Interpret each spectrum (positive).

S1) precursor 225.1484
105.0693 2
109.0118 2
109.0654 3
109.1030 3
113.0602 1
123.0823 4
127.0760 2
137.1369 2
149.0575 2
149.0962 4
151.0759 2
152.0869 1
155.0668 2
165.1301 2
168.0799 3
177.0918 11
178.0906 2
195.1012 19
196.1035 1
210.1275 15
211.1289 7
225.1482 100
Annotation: Best ion formula, uncertain: C13H21O3+. A better scan would help confirm this. It comes off at 4.7 min.
Annotated peaks: m/z 105.0693 C8H9+; m/z 109.0654 C7H9O+; m/z 113.0602 C6H9O2+; m/z 127.0760 C7H11O2+; m/z 149.0962 C10H13O+; m/z 151.0759 C9H11O2+; m/z 177.0918 C11H13O2+; m/z 195.1012 C11H15O3+; m/z 225.1482 precursor

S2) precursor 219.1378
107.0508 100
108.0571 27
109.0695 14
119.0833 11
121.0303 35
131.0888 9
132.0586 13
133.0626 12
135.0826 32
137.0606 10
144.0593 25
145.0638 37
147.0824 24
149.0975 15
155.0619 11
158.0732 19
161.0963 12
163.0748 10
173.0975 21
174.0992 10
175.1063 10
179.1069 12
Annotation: Ion formula C14H19O2+; adduct and structure open. A better scan would help confirm this. Much of the strong signal is not assigned to this ion. It comes off at 5.0 min.

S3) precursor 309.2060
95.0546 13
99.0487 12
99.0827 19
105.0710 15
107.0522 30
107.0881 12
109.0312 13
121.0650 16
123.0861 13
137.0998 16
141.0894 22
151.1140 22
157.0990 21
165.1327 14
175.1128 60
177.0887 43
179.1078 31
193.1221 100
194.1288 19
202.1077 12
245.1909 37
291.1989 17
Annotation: Ion formula C18H29O4+; adduct and structure open. Much of the strong signal is not assigned to this ion. It comes off at 5.0 min.

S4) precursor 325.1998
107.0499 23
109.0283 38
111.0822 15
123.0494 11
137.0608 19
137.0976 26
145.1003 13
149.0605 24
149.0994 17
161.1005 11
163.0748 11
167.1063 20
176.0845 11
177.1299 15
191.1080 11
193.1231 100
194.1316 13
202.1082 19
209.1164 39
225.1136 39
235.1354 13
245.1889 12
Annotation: Ion C18H29O5+, likely [M+H]+ of C18H28O5; structure open. It comes off at 4.8 min.
Possible structures for C18H28O5 [M+H]+ (probability): CC(C)(C)c1ccc2c(c1)OCCOCCOCCOCCO2: 44%; 3-[2-methoxy-4-(3-methoxypropoxy)phenyl]heptanoic acid, CCCCC(CC(=O)O)c1ccc(OCCCOC)cc1OC: 4%; not listed: 52%
Annotated peaks: m/z 107.0499 C7H7O+; m/z 109.0283 C6H5O2+; m/z 137.0608 C8H9O2+; m/z 137.0976 C9H13O+; m/z 149.0605 C9H9O2+; m/z 167.1063 C10H15O2+; m/z 176.0845 C11H12O2+•; m/z 191.1080 C12H15O2+; m/z 193.1231 C12H17O2+; m/z 194.1316 C12H18O2+•; m/z 225.1136 C12H17O4+

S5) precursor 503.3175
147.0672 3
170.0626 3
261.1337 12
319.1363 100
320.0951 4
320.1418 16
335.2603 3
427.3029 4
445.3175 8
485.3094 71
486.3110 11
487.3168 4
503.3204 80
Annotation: Ion C24H48NaO9+, likely [M+Na]+ of C24H48O9; structure open. It comes off at 4.9 min.
Annotated peaks: m/z 261.1337 C12H21O6+; m/z 319.1363 C12H24NaO8+; m/z 485.3094 C24H46NaO8+; m/z 503.3204 precursor

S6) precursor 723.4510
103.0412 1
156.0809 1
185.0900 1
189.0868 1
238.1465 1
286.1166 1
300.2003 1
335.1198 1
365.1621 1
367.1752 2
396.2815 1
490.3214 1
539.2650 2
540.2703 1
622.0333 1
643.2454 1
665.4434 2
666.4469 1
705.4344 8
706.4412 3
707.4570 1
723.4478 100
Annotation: By mass alone: 156.0809 C11H10N+. It comes off at 5.1 min.

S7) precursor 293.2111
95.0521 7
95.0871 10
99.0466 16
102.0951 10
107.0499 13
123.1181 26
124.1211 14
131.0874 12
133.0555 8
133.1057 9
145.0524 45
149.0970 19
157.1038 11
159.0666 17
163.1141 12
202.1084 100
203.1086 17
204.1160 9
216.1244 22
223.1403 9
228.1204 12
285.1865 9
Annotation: Best ion formula, uncertain: C18H29O3+. Much of the strong signal is not assigned to this ion. It comes off at 4.8 min.

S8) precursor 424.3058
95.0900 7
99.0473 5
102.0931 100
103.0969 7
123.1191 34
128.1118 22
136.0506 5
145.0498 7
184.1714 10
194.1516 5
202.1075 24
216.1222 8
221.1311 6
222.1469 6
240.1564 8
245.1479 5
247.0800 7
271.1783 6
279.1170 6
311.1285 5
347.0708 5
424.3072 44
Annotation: Best ion formula, uncertain: C24H42NO5+. Much of the strong signal is not assigned to this ion. It comes off at 4.7 min.

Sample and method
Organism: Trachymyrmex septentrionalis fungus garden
MS platform: maXis
Study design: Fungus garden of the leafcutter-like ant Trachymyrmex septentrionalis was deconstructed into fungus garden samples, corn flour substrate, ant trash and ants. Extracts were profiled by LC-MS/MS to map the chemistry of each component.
Material: fungus garden
Method: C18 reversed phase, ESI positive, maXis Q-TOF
Extract: dichloromethane:methanol 2:1
Dataset: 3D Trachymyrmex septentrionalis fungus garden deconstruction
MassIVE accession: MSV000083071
